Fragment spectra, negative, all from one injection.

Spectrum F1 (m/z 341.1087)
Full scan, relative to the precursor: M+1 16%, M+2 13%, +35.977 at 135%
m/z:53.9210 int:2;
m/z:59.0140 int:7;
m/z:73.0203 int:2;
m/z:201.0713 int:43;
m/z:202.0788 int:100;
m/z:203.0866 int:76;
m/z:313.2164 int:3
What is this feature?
By mass alone: 59.0140 C2H3O2-. Ranked ion formulas (unconfirmed): C17H17N4O2S- 0.10. Retention 295 s. CE 40.

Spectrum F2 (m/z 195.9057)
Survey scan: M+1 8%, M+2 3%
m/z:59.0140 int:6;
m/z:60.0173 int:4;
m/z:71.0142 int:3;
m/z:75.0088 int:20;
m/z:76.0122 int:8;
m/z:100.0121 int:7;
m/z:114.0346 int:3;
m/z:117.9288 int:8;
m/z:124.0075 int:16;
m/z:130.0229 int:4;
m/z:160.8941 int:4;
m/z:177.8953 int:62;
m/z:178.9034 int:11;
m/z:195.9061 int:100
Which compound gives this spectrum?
Reads as inorganic or metal-containing ion. Retention 295 s. CE 40.

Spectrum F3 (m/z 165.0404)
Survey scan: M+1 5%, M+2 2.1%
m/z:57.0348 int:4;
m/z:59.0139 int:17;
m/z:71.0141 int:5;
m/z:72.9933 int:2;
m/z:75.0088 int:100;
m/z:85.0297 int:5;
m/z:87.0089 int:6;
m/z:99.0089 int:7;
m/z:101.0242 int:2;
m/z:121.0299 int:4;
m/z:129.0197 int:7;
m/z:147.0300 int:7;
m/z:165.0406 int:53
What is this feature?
Likely Xylonic acid, O=C(O)C(O)C(O)C(O)CO (C5H10O6, [M-H]-). Class: Organooxygen compounds. Retention 296 s. CE 40.
Ranked candidates for C5H10O6 [M-H]-: 0.78 Xylonic acid, O=C(O)C(O)C(O)C(O)CO; 0.22 none of these
Peak formulas, by exact mass: 165.0406 C5H9O6- (precursor); 147.0300 C5H7O5- (H2O lost); 129.0197 C5H5O4- (2 H2O lost); 99.0089 C4H3O3- (CH6O3 lost); 87.0089 C3H3O3- (C2H6O3 lost); 85.0297 C4H5O2- (CH4O4 lost); 75.0088 C2H3O3- (C3H6O3 lost); 71.0141 C3H3O2- (C2H6O4 lost); 59.0139 C2H3O2- acetate or sugar cross-ring ion; 57.0348 C3H5O- (C2H4O5 lost)

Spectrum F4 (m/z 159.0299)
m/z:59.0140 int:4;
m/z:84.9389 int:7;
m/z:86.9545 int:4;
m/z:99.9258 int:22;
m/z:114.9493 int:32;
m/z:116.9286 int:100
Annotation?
Ion formula probably C6H7O5-. Another ion of the same compound would help confirm this. Much of the strong signal is not assigned to this ion. The spectrum may be mixed. Retention 296 s. CE 40.

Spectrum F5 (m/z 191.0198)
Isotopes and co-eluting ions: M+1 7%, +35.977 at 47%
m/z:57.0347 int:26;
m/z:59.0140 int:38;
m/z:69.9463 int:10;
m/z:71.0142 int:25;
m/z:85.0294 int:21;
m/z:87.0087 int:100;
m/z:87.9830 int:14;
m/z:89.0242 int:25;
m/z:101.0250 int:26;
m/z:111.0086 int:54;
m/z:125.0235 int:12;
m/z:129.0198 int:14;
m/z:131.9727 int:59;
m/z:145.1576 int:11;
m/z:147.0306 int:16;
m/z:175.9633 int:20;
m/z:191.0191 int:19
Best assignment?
Tentatively Citric acid, O=C(O)CC(O)(CC(=O)O)C(=O)O or a related isomer (C6H8O7, [M-H]-). Class: Carboxylic acids and derivatives. Retention 296 s. CE 30.
Ranked candidates for C6H8O7 [M-H]-: 0.32 Citric acid, O=C(O)CC(O)(CC(=O)O)C(=O)O; 0.07 2-(1-hydroperoxyethenyl)-2-hydroxybutanedioic acid, C=C(OO)C(O)(CC(=O)O)C(=O)O; 0.05 2-[(3R)-3,5,5-trihydroxy-2-oxooxolan-3-yl]acetic acid, O=C(O)CC1(O)CC(O)(O)OC1=O; 0.04 2-(dioxiran-3-ylmethyl)-2-hydroxybutanedioic acid, O=C(O)CC(O)(CC1OO1)C(=O)O; 0.52 none of these
Peak formulas, by exact mass: 191.0191 C6H7O7- (precursor); 147.0306 C5H7O5- (CO2 lost); 129.0198 C5H5O4- (CH2O3 lost); 111.0086 C5H3O3- (CH4O4 lost); 101.0250 C4H5O3- (C2H2O4 lost); 89.0242 C3H5O3- (C3H2O4 lost); 87.0087 C3H3O3- (C3H4O4 lost); 85.0294 C4H5O2- (C2H2O5 lost); 71.0142 C3H3O2- (C3H4O5 lost); 59.0140 C2H3O2- (C4H4O5 lost); 57.0347 C3H5O- (C3H2O6 lost)

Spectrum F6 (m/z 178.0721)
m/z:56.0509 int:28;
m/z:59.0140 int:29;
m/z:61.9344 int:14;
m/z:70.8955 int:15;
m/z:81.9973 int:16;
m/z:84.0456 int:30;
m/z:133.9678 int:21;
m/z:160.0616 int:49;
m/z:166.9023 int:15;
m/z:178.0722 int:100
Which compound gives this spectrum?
C6H12NO5-; most likely C6H13NO5 as [M-H]-. No structure assigned. The spectrum may be mixed. Retention 296 s. CE 30.
Ranked candidates for C6H13NO5 [M-H]-: 0.12 2-amino-6,6,6-trihydroxyhexanoic acid, NC(CCCC(O)(O)O)C(=O)O; 0.07 Kanosamine, NC(C(O)C=O)C(O)C(O)CO; 0.05 Glucosamine, NC1C(O)OC(CO)C(O)C1O; 0.76 none of these
Peak formulas, by exact mass: 178.0722 C6H12NO5- (precursor); 160.0616 C6H10NO4- (H2O lost); 84.0456 C4H6NO- (C2H6O4 lost); 59.0140 C2H3O2- (C4H9NO3 lost); 56.0509 C3H6N- (C3H6O5 lost)

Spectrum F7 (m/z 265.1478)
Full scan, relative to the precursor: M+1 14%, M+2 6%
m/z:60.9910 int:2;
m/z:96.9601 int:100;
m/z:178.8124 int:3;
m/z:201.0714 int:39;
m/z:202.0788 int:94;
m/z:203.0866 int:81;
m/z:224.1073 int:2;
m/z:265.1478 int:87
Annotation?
[M-H]- of C12H26O4S; probably Dodecyl sulfate, CCCCCCCCCCCCOS(=O)(=O)O or a near isomer. Much of the strong signal is not assigned to this ion. Retention 297 s. CE 40.

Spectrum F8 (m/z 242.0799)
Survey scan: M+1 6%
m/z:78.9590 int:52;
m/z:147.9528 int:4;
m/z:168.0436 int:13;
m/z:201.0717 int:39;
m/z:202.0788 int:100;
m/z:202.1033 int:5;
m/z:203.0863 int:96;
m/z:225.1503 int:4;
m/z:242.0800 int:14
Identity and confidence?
Ion formula C7H17NO6P-; adduct and structure open. A better scan would help confirm this. Much of the strong signal is not assigned to this ion. Retention 297 s. CE 50.

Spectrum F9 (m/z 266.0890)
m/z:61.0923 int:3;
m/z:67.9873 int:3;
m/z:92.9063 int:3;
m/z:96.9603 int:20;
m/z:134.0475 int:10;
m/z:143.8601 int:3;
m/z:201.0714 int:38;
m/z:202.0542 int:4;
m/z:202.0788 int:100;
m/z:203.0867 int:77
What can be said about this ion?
Ion formula probably C10H12N5O4-. Much of the strong signal is not assigned to this ion. The spectrum may be mixed. Retention 298 s. CE 50.

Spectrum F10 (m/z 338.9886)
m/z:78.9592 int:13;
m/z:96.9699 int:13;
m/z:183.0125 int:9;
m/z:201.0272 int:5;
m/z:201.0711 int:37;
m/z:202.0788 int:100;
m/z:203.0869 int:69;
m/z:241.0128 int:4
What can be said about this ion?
Ion formula probably C6H13O12P2-. Much of the strong signal is not assigned to this ion. Retention 298 s. CE 50.

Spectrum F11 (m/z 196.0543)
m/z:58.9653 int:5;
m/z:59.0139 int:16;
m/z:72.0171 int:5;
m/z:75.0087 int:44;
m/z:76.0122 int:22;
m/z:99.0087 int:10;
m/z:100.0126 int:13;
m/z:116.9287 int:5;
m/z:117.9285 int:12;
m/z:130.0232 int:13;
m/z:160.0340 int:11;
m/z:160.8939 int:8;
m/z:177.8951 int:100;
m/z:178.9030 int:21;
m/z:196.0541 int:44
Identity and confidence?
Ion formula C6H11O7-; adduct and structure open. What was isolated is the M+1 isotope of that ion. The spectrum may be mixed. Retention 298 s. CE 40.

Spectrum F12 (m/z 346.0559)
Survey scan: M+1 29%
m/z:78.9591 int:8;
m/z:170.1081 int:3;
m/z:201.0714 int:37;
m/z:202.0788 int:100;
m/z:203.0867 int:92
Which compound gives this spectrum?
Ranked ion formulas (unconfirmed): C16H11F2N3O2P- 0.25. Retention 299 s. CE 50.

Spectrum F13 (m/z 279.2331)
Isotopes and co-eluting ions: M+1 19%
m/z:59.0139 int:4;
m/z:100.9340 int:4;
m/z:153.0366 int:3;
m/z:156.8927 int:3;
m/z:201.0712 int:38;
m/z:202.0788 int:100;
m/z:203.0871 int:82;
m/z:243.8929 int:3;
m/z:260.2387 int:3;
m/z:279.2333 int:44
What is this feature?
Ion formula probably C18H31O2-. Much of the strong signal is not assigned to this ion. Retention 299 s. CE 40.

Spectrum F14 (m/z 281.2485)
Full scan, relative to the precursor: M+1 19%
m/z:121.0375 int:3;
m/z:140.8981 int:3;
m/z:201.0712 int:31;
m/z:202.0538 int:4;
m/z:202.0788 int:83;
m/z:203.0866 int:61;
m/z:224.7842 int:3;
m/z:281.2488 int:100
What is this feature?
Ion formula C18H33O2-; adduct and structure open. Much of the strong signal is not assigned to this ion. Retention 300 s. CE 40.

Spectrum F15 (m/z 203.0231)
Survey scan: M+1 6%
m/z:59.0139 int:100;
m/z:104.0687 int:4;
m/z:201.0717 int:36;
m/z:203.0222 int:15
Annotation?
Ion formula probably C7H8ClN2O3-. Another ion of the same compound would help confirm this. Retention 300 s. CE 40.
Peak formulas, by exact mass: 203.0222 C7H8ClN2O3- (precursor); 59.0139 C2H3O2- (C5H5ClN2O lost)

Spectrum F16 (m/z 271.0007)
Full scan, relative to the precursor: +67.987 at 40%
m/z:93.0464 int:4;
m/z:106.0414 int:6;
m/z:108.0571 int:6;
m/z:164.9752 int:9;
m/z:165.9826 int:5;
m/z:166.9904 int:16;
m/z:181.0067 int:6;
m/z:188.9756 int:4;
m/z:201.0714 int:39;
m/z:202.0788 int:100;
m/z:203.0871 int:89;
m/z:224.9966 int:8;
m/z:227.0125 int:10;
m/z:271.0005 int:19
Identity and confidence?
Unassigned. Retention 300 s. CE 40.

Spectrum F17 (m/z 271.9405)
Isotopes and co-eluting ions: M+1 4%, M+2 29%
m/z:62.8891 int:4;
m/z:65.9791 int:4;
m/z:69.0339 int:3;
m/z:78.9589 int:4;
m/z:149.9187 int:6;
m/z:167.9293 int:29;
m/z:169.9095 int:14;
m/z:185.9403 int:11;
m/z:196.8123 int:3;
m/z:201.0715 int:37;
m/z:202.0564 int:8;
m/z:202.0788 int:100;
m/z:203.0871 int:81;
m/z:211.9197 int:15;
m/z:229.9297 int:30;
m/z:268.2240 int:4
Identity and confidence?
Mass differences fit C2H2O to 229.9297, C2H4O2 to 211.9197, C3H2O3 to 185.9403. Retention 300 s. CE 40.

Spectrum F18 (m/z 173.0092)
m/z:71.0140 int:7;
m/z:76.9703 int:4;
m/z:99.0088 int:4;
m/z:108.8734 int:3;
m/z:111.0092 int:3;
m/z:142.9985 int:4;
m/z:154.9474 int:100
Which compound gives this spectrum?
Ion formula C6H5O6-; adduct and structure open. A better scan would help confirm this. Much of the strong signal is not assigned to this ion. The spectrum may be mixed. Retention 301 s. CE 40.

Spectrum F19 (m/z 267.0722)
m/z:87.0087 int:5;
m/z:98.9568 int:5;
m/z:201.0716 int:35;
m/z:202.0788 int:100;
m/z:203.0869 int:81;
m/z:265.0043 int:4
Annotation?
Ion formula C9H15O9-; adduct and structure open. A better scan would help confirm this. Much of the strong signal is not assigned to this ion. The spectrum may be mixed. Retention 301 s. CE 50.

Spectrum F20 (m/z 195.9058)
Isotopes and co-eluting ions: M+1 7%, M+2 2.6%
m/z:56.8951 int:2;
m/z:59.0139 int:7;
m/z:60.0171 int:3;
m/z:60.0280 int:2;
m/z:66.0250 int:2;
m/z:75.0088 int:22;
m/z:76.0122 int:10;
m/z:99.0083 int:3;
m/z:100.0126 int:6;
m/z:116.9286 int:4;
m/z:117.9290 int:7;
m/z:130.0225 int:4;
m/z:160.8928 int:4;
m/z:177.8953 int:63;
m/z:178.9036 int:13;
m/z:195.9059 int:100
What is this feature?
Reads as inorganic or metal-containing ion. Retention 301 s. CE 40.

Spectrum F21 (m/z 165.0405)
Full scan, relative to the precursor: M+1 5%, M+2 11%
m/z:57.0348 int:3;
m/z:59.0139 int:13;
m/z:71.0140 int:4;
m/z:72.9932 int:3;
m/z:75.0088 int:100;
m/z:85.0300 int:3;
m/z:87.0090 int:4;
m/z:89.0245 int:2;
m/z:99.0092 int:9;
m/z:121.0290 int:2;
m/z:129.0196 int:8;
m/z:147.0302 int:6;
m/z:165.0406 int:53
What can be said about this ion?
Likely Xylonic acid, O=C(O)C(O)C(O)C(O)CO (C5H10O6, [M-H]-). Class: Organooxygen compounds. Retention 301 s. CE 40.
Ranked candidates for C5H10O6 [M-H]-: 0.78 Xylonic acid, O=C(O)C(O)C(O)C(O)CO; 0.22 none of these
Peak formulas, by exact mass: 165.0406 C5H9O6- (precursor); 147.0302 C5H7O5- (H2O lost); 129.0196 C5H5O4- (2 H2O lost); 99.0092 C4H3O3- (CH6O3 lost); 87.0090 C3H3O3- (C2H6O3 lost); 75.0088 C2H3O3- (C3H6O3 lost); 71.0140 C3H3O2- (C2H6O4 lost); 59.0139 C2H3O2- acetate or sugar cross-ring ion

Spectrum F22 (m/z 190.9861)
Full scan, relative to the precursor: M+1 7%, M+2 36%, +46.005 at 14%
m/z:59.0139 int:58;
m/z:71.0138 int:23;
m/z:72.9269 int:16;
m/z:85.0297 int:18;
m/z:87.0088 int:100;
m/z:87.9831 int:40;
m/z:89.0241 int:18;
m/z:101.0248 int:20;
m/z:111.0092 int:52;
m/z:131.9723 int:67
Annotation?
By mass alone: 111.0092 C5H3O3-, 87.0088 C3H3O3-, 71.0138 C3H3O2-, 59.0139 C2H3O2-. Retention 301 s. CE 40.

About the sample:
Mass spectrometer: Thermo Orbitrap Exploris 120
Run details: run type: pooled QC; chromatography: HILIC; Premier ZHILIC column (2.1 × 100 mm, 1.7 μm); material: Colon
Title: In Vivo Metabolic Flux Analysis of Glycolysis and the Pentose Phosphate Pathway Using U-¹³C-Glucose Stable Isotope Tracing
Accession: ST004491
